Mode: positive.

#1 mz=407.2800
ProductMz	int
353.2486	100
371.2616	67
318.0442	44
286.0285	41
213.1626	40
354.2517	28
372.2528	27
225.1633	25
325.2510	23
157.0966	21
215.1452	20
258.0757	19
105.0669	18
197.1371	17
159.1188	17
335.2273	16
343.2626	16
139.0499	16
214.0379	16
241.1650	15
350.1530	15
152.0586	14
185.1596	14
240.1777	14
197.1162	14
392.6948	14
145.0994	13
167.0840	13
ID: Ion formula probably C24H39O5+. Much of the strong signal is not assigned to this ion. Eluted at 177 s.

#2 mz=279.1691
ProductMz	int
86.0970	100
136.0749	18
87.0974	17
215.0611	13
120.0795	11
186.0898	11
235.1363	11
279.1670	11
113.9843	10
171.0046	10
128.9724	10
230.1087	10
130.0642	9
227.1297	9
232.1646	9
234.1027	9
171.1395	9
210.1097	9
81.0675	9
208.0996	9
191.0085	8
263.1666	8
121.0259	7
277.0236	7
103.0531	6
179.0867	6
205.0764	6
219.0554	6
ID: C15H23N2O3+; most likely C15H22N2O3 as [M+H]+. No structure assigned. A better scan would help confirm this. Estimated probability 0.84. Eluted at 159 s.
Peak assignments: 279.1670 C15H23N2O3+ precursor; 186.0898 C12H12NO+ loss of C3H11NO2; 136.0749 C8H10NO+ loss of C7H13NO2; 130.0642 C9H8N+ loss of C6H15NO3; 120.0795 C8H10N+ loss of C7H13NO3; 103.0531 C8H7+ loss of C7H16N2O3; 86.0970 C5H12N+ loss of C10H11NO3
Candidates for C15H22N2O3 [M+H]+, with the chance of each: tolycaine, CCN(CC)CC(=O)Nc1c(C)cccc1C(=O)OC 28%; H-Leu-Phe-OH, CC(C)CC(N)C(=O)NC(Cc1ccccc1)C(=O)O 11%; H-Ile-Phe, CCC(C)C(N)C(=O)NC(Cc1ccccc1)C(=O)O 5%; none of these 56%

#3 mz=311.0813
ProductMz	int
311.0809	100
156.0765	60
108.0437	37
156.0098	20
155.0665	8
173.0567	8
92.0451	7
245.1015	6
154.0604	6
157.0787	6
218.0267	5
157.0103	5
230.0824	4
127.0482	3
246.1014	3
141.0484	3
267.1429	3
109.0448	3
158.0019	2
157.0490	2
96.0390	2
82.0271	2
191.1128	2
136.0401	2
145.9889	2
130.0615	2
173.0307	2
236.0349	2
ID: Likely Sulfadimethoxine, COc1cc(NS(=O)(=O)c2ccc(N)cc2)nc(OC)n1 (C12H14N4O4S, [M+H]+). Estimated probability 0.77. Eluted at 171 s.
Peak assignments: 311.0809 C12H15N4O4S+ precursor; 245.1015 C12H13N4O2+ loss of H2O2S; 218.0267 C11H8NO2S+ loss of CH7N3O2; 173.0567 C9H7N3O+•; 156.0765 C6H10N3O2+ (*Nc1cc(OC)nc(OC)n1); 156.0098 C6H6NO2S+ (*S(=O)(=O)c1ccc(N)cc1); 154.0604 C6H8N3O2+ (*Nc1cc(OC)nc(OC)n1); 141.0484 C6H9N2S+ loss of C6H6N2O4; 108.0437 C6H6NO+
Candidates for C12H14N4O4S [M+H]+, with the chance of each: Sulfadimethoxine, COc1cc(NS(=O)(=O)c2ccc(N)cc2)nc(OC)n1 77%; sulphamoprine, COc1cc(OC)nc(NS(=O)(=O)c2ccc(N)cc2)n1 9%; Sulfadoxine, COc1ncnc(NS(=O)(=O)c2ccc(N)cc2)c1OC 5%; none of these 9%

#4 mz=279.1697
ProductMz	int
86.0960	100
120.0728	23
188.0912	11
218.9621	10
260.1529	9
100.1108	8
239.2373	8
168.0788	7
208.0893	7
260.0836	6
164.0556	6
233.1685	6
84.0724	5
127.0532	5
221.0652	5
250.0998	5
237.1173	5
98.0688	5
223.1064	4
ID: C15H23N2O3+; most likely C15H22N2O3 as [M+H]+. No structure assigned. Estimated probability 0.77. Eluted at 160 s.
Peak assignments: 127.0532 C10H7+ loss of C5H16N2O3; 100.1108 C6H14N+ loss of C9H9NO3; 86.0960 C5H12N+ loss of C10H11NO3
Candidates for C15H22N2O3 [M+H]+, with the chance of each: tolycaine, CCN(CC)CC(=O)Nc1c(C)cccc1C(=O)OC 32%; none of these 68%

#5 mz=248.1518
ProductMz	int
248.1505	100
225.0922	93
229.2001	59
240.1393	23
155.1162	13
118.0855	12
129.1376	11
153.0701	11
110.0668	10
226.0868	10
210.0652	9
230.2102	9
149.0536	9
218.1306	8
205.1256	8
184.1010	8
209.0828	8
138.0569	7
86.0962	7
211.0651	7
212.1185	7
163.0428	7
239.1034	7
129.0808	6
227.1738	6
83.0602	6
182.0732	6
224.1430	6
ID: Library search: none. No confident formula. By mass alone: 129.1376 C7H17N2+, 86.0962 C5H12N+, 83.0602 C4H7N2+. Eluted at 146 s.

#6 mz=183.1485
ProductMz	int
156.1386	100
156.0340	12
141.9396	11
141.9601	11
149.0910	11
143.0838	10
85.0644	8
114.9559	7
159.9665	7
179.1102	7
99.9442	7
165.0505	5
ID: Composition C10H19N2O+; not identified further. A better scan would help confirm this. Eluted at 169 s.

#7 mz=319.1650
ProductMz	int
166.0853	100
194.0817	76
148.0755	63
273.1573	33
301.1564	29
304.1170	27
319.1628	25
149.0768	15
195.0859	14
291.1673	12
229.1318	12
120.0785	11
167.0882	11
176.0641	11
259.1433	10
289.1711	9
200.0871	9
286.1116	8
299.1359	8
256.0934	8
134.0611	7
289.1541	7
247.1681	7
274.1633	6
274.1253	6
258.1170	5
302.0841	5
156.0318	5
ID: Ion formula probably C17H23N2O4+. A better scan would help confirm this. Eluted at 169 s.

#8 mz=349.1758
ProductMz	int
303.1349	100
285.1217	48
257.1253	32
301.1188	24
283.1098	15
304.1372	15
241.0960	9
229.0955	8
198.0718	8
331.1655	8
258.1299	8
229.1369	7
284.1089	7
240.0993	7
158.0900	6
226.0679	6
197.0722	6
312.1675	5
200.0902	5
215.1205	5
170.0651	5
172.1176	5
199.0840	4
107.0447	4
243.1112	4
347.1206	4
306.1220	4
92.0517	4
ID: Ion formula probably C18H25N2O5+. A better scan would help confirm this. Eluted at 175 s.

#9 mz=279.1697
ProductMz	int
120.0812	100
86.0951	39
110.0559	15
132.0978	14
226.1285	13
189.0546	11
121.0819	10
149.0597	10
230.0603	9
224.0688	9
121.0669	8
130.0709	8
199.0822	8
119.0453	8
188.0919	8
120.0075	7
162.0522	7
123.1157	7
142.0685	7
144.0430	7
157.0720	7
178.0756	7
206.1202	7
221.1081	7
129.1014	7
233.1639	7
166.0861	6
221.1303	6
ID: [M+H]+ of C15H22N2O3; a weak lead is Phenylalanylisoleucine, CCC(C)C(NC(=O)C(N)Cc1ccccc1)C(=O)O or something close to it. Class: Carboxylic acids and derivatives. Estimated probability 0.59. Eluted at 150 s.
Peak assignments: 233.1639 C14H21N2O+ loss of CH2O2; 166.0861 C9H12NO2+ loss of C6H11NO; 149.0597 C9H9O2+ loss of C6H14N2O; 144.0430 C9H6NO+ loss of C6H17NO2; 129.1014 C6H13N2O+ loss of C9H10O2; 123.1157 C9H15+ loss of C6H8N2O3; 120.0812 C8H10N+ loss of C7H13NO3; 119.0453 C3H7N2O3+ loss of C12H16; 86.0951 C5H12N+ loss of C10H11NO3

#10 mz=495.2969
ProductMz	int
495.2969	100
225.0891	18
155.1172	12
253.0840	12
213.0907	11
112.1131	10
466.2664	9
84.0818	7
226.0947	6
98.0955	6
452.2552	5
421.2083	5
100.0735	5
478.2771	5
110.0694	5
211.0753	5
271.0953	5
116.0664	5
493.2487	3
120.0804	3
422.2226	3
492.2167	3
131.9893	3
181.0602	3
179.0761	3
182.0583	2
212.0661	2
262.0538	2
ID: C28H39N4O4+; most likely C28H38N4O4 as [M+H]+. No structure assigned. A better scan would help confirm this. Estimated probability 0.87. Eluted at 145 s.
Peak assignments: 495.2969 C28H39N4O4+ precursor; 466.2664 C27H36N3O4+ loss of CH3N; 271.0953 C16H15O4+; 253.0840 C16H13O3+; 225.0891 C15H13O2+; 213.0907 C14H13O2+; 212.0661 C8H10N3O4+; 211.0753 C14H11O2+; 182.0583 C12H8NO+; 181.0602 C8H9N2O3+; 179.0761 C4H11N4O4+; 155.1172 C8H15N2O+; 120.0804 C8H10N+; 98.0955 C6H12N+
Candidates for C28H38N4O4 [M+H]+, with the chance of each: O=C1CC2NCCCNCCCCN(CCCN1)C(=O)CCc1ccc(O)c(c1)Oc1ccc2cc1 (in silico) 14%; none of these 86%

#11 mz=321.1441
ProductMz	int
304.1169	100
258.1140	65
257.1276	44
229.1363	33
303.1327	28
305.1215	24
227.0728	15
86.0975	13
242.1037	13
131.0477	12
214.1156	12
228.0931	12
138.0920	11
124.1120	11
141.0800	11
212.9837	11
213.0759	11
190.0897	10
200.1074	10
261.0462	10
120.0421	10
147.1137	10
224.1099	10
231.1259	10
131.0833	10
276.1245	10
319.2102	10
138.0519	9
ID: Ion formula probably C16H21N2O5+. Eluted at 163 s.

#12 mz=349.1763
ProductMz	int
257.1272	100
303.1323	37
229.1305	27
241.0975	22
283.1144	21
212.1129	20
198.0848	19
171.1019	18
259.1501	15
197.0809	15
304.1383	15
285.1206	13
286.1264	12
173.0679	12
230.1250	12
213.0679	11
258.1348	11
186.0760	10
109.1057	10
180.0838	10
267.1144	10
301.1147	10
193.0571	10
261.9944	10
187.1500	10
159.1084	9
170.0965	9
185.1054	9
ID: Ion formula probably C18H25N2O5+. A better scan would help confirm this. Eluted at 174 s.

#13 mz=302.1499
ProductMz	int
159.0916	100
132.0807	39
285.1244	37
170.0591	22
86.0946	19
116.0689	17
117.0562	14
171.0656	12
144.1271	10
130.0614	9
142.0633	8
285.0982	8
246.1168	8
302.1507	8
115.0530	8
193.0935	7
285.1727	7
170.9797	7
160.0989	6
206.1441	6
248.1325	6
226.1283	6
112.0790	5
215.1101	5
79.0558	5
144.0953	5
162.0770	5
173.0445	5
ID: [M+H]+ of C16H19N3O3; a weak lead is trp-pro, NC(Cc1c[nH]c2ccccc12)C(=O)N1CCCC1C(=O)O or something close to it. Estimated probability 0.59. Eluted at 146 s.
Peak assignments: 302.1507 C16H20N3O3+ precursor; 170.0591 C11H8NO+ loss of C5H12N2O2; 159.0916 C10H11N2+ loss of C6H9NO3; 132.0807 C9H10N+ loss of C7H10N2O3; 117.0562 C8H7N+•; 115.0530 C9H7+ loss of C7H13N3O3
Candidates for C16H19N3O3 [M+H]+, with the chance of each: trp-pro, NC(Cc1c[nH]c2ccccc12)C(=O)N1CCCC1C(=O)O 45%; none of these 55%

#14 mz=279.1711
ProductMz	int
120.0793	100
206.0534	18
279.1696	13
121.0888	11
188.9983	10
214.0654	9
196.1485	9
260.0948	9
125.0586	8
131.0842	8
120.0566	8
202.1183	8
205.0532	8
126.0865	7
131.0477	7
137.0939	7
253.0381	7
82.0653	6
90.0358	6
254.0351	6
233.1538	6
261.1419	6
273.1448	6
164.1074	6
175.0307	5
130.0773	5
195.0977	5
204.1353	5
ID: C15H23N2O3+; most likely C15H22N2O3 as [M+H]+. No structure assigned. Class: Carboxylic acids and derivatives. A better scan would help confirm this. Estimated probability 0.91. Eluted at 162 s.
Peak assignments: 279.1696 C15H23N2O3+ precursor; 131.0842 C10H11+ loss of C5H12N2O3; 131.0477 C9H7O+ loss of C6H16N2O2; 125.0586 C7H9O2+ loss of C8H14N2O; 121.0888 C8H11N+•; 120.0793 C8H10N+ loss of C7H13NO3; 82.0653 C5H8N+ loss of C10H15NO3

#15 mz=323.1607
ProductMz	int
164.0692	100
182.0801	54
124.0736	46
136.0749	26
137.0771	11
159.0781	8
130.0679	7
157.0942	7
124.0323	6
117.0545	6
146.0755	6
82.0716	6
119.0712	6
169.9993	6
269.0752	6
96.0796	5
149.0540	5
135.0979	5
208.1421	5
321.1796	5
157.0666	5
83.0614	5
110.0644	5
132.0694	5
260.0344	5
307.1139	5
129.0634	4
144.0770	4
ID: C16H23N2O5+; most likely C16H22N2O5 as [M+H]+. No structure assigned. A better scan would help confirm this. Estimated probability 0.73. Eluted at 153 s.
Peak assignments: 182.0801 C9H12NO3+ loss of C7H11NO2; 164.0692 C9H10NO2+ loss of C7H13NO3; 149.0540 C4H9N2O4+ loss of C12H14O; 136.0749 C8H10NO+ loss of C8H13NO4; 117.0545 C5H9O3+; 96.0796 C6H10N+

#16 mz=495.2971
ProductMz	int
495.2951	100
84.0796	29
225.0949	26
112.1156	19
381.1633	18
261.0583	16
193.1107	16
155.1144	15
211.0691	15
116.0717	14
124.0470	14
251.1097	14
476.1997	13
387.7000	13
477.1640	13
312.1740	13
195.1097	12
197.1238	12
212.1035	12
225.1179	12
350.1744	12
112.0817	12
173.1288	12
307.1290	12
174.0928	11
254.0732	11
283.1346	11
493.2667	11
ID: Composition C28H39N4O4+; not identified further. A better scan would help confirm this. Eluted at 146 s.

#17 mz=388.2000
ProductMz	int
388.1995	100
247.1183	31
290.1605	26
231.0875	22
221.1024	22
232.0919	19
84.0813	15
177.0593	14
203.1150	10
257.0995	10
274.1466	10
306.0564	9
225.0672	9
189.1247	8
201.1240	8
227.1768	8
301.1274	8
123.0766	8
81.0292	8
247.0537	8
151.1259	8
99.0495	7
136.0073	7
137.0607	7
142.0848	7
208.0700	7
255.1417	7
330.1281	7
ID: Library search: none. No confident formula. Eluted at 154 s.

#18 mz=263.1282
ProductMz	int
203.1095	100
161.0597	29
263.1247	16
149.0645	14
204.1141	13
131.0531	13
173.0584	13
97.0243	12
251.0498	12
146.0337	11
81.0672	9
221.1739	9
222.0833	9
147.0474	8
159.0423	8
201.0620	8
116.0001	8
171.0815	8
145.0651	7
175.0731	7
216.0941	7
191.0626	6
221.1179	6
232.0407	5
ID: Composition C15H19O4+; not identified further. A better scan would help confirm this. Much of the strong signal is not assigned to this ion. Eluted at 171 s.

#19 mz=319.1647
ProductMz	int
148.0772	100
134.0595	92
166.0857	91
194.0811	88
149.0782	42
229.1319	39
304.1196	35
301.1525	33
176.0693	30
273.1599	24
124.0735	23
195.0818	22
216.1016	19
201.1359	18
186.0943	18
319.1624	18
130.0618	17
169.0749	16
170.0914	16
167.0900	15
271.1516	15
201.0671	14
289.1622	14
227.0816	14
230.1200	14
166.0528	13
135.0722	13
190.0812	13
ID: C17H23N2O4+; most likely C17H22N2O4 as [M+H]+. No structure assigned. Estimated probability 0.78. Eluted at 168 s.
Peak assignments: 319.1624 C17H23N2O4+ precursor; 301.1525 C17H21N2O3+ loss of H2O; 229.1319 C14H17N2O+ loss of C3H6O3; 216.1016 C13H14NO2+ loss of C4H9NO2; 194.0811 C10H12NO3+ loss of C7H11NO; 176.0693 C10H10NO2+ loss of C7H13NO2; 169.0749 C11H9N2+ loss of C6H14O4; 166.0857 C9H12NO2+ loss of C8H11NO2; 134.0595 C8H8NO+ loss of C9H15NO3

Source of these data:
Sample origin: Homo sapiens
Instrument: maXis
This injection: clinical group: healthy; material: feces; method: reverse phase C18, ESI positive, maXis II; extract: methanol-water (1:1)
Dataset: twin study
Accession: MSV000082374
